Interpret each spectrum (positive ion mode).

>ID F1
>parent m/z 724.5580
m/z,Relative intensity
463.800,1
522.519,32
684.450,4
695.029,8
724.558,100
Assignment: Tentative formulas, best first: C42H79NO6P+ 0.15. It comes off at 6.1 min.

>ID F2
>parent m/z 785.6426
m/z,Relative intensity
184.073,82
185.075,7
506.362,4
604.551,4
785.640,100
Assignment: Probably SM 40:2;O2, C45H89N2O6P, as [M+H]+. It comes off at 7.1 min.
Annotated peaks: 184.073 C5H15NO4P+ | 506.362 C26H53NO6P+

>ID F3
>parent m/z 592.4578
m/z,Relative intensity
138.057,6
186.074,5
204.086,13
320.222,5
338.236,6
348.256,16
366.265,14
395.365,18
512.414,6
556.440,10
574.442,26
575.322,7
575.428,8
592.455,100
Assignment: Neutral losses: 2 H2O to 556.440. Tentative formulas, best first: C35H62NO6+ 0.16. It comes off at 4.2 min.

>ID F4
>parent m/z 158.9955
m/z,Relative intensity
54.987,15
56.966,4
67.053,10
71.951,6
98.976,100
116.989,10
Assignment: Reads as inorganic or metal-containing ion. It comes off at 3.0 min.

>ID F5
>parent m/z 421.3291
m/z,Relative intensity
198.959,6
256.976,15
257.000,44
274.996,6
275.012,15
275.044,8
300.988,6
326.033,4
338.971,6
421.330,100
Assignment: Ion formula probably C24H46NaO4+. This ion alone may not settle the call. It comes off at 4.0 min.

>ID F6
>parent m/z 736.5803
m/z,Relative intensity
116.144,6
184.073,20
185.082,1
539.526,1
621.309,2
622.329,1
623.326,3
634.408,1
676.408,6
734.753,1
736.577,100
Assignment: Small ions: 116.144 C7H18N+. Tentative formulas, best first: C47H78NO5+ 0.14. It comes off at 4.7 min.

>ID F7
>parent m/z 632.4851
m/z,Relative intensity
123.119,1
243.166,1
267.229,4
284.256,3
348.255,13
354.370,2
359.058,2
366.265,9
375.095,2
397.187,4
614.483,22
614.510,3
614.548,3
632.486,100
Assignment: Ion formula probably C35H70NO6S+. It comes off at 5.1 min.
Annotated peaks: 284.256 C17H34NO2+ | 348.255 C18H38NO3S+ | 366.265 C18H40NO4S+ | 614.483 C35H68NO5S+ loss of H2O | 632.486 C35H70NO6S+ precursor
Possible structures for C35H69NO6S [M+H]+ (probability): CCCCCCC=CCCC(O)C(=O)NC(CS(=O)(=O)O)C(O)CCCCCCCCCCCCCCCCCCCC (0.15) | CCCCCCCCCCCCC=CCCCCCCCCC(O)C(=O)NC(CS(=O)(=O)O)C(O)CCCCCCCC (0.06) | CCCCCCCCCCCCCC=CCCCCCCCCC(O)C(=O)NC(CS(=O)(=O)O)C(O)CCCCCCC (0.03) | other (0.76)

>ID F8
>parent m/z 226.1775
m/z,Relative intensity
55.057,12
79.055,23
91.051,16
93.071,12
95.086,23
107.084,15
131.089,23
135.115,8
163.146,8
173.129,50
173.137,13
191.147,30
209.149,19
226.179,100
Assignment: Ion formula C13H24NO2+; adduct and structure open. This scan alone may not settle the call. It comes off at 3.1 min.

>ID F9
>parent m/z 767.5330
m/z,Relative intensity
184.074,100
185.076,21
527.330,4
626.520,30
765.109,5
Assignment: Ion formula C43H77NO8P+; adduct and structure open. Likely class: Glycerophospholipids. What was isolated is the M+1 isotope of that ion. It comes off at 6.5 min.

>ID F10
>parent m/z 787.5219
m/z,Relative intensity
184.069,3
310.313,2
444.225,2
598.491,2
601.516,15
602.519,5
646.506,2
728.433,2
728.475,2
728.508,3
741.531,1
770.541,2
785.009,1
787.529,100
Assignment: Ion formula probably C46H76O8P+. This ion alone may not settle the call. It comes off at 5.6 min.
Annotated peaks: 601.516 C39H69O4+ | 787.529 C46H76O8P+ precursor

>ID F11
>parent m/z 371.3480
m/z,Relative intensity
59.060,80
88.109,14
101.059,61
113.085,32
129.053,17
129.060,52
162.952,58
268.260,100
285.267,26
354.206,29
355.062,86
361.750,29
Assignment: Ion formula probably C23H47O3+. This ion alone may not settle the call. It comes off at 5.2 min.

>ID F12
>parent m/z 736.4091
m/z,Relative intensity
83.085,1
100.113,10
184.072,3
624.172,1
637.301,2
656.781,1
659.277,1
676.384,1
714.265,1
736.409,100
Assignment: Small ions: 100.113 C6H14N+, 83.085 C6H11+. It comes off at 2.7 min.

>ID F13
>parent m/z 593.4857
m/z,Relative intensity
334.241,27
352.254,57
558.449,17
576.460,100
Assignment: Neutral losses: NH3 to 576.460, H2O + NH3 to 558.449. It comes off at 4.6 min.

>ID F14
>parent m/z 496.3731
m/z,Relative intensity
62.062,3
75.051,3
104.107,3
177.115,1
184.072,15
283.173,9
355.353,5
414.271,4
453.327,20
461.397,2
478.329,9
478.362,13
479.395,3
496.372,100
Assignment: Ion formula probably C25H55NO6P+. This spectrum alone may not be enough to confirm it. It comes off at 3.9 min.

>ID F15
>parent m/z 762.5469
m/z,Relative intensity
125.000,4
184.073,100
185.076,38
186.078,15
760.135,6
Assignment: Ion formula probably C44H77NO7P+. Likely class: Glycerophospholipids. It comes off at 6.7 min.
Annotated peaks: 125.000 C2H6O4P+ | 184.073 C5H15NO4P+

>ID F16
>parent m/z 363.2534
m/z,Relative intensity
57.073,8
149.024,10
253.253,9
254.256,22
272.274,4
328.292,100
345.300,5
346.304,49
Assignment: Ion formula probably C22H35O4+. Much of the strong signal is not assigned to this ion. It comes off at 3.3 min.

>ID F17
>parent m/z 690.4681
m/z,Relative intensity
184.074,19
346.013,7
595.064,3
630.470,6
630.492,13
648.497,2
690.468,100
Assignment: Probably PS O-30:2, C36H68NO9P, as [M+H]+. It comes off at 3.3 min.

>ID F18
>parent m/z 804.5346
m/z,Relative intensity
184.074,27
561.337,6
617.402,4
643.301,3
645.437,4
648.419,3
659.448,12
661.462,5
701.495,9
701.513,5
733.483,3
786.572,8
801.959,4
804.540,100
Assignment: Ion formula probably C42H79NO11P+. It comes off at 4.8 min.
Annotated peaks: 561.337 C25H54O11P+ | 617.402 C29H62O11P+ | 645.437 C31H66O11P+ | 648.419 C33H63NO9P+ | 701.513 C39H74O8P+ | 733.483 C42H70O8P+ loss of H9NO3 | 804.540 C42H79NO11P+ precursor

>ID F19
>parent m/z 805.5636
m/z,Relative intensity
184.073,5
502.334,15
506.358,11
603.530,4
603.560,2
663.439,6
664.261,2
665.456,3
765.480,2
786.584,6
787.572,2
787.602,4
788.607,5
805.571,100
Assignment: Ion formula probably C42H82N2O10P+. It comes off at 6.9 min.

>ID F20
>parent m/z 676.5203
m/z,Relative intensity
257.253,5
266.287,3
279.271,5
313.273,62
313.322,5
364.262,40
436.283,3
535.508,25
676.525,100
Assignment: Tentatively the lipid PE O-32:1 (C37H74NO7P, [M+H]+). It comes off at 7.1 min.
Annotated peaks: 313.273 C19H37O3+ | 436.283 C21H43NO6P+ | 535.508 C35H67O3+ | 676.525 C37H75NO7P+ precursor

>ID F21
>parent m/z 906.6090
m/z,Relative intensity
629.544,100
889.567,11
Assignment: Ion formula probably C47H89NO13P+. This scan alone may not settle the call. It comes off at 6.1 min.

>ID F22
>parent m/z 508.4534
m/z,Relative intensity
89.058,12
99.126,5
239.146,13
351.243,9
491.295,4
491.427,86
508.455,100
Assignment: Tentatively 2-[2-[2-[2-(2-octadecoxyethoxy)ethoxy]ethoxy]ethoxy]ethanol, CCCCCCCCCCCCCCCCCCOCCOCCOCCOCCOCCO or a related isomer (C28H58O6, [M+NH4]+). Likely class: Organooxygen compounds. It comes off at 4.6 min.
Annotated peaks: 491.427 C28H59O6+ loss of NH3 | 508.455 C28H62NO6+ precursor
Possible structures for C28H58O6 [M+NH4]+ (probability): 2-[2-[2-[2-(2-octadecoxyethoxy)ethoxy]ethoxy]ethoxy]ethanol, CCCCCCCCCCCCCCCCCCOCCOCCOCCOCCOCCO (0.52) | CC(C)CCCCCCCCCCCCCCCOCCOCCOCCOCCOCCO (0.03) | other (0.45)

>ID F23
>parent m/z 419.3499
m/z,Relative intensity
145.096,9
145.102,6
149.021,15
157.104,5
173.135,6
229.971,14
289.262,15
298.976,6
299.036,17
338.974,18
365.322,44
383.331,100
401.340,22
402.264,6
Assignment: Tentatively cholestan-6-oxo-3,5-diol (LMST01010126), CC(C)CCCC(C)C1CCC2C3CC(=O)C4(O)CC(O)CCC4(C)C3CCC12C or a related isomer (C27H46O3, [M+H]+). It comes off at 4.1 min.
Annotated peaks: 145.102 C11H13+ | 365.322 C27H41+ loss of 3 H2O | 383.331 C27H43O+ loss of 2 H2O | 401.340 C27H45O2+ loss of H2O
Possible structures for C27H46O3 [M+H]+ (probability): cholestan-6-oxo-3,5-diol (LMST01010126), CC(C)CCCC(C)C1CCC2C3CC(=O)C4(O)CC(O)CCC4(C)C3CCC12C (0.24) | CC(C)CCCC(C)C1CCC2C3C(O)C4OC45CC(O)CCC5(C)C3CCC12C (0.06) | other (0.70)

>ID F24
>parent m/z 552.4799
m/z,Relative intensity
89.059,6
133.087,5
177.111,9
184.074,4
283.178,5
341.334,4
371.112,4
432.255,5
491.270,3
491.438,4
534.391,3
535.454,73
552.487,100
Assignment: Tentatively CCCCCCCCCCCCCCCCCCOCCOCCOCCOCCOCCOCCO or a related isomer (C30H62O7, [M+NH4]+). It comes off at 4.5 min.
Annotated peaks: 535.454 C30H63O7+ loss of NH3 | 552.487 C30H66NO7+ precursor
Possible structures for C30H62O7 [M+NH4]+ (probability): CCCCCCCCCCCCCCCCCCOCCOCCOCCOCCOCCOCCO (0.52) | other (0.48)

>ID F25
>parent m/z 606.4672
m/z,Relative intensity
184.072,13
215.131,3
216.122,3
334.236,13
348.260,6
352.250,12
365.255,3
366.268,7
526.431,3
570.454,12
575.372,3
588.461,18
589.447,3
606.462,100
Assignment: Neutral losses: NH3 to 589.447, H2O to 588.461. It comes off at 4.5 min.

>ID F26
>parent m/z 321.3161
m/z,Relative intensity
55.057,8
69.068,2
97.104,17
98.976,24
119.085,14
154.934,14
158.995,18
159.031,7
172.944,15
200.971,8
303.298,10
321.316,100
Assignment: Ion formula probably C22H41O+. This scan alone may not settle the call. It comes off at 4.6 min.

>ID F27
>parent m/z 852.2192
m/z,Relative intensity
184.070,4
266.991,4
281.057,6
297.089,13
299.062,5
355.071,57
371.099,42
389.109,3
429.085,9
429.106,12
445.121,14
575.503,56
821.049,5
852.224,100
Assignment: Reads as siloxane background ion. This scan alone may not settle the call. It comes off at 5.2 min.

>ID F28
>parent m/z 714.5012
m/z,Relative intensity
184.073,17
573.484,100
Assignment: Ion formula probably C39H73NO8P+. Likely class: Glycerophospholipids. It comes off at 5.9 min.
Annotated peaks: 184.073 C5H15NO4P+ | 573.484 C37H65O4+

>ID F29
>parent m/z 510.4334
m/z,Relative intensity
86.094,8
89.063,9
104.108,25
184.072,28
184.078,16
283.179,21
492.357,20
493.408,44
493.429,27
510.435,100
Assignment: Neutral losses: NH3 to 493.408. Small ions: 104.108 C5H14NO+. Often a marker: 104.108 (choline); isomers are possible. It comes off at 3.1 min.

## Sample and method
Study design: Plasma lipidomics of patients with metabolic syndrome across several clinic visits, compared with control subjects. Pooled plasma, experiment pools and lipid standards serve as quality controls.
Sample metadata: run type: pooled QC
Study: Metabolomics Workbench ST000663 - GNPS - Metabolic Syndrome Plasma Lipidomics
Keywords: Metabolomics Workbench, ST000663, MS analysis
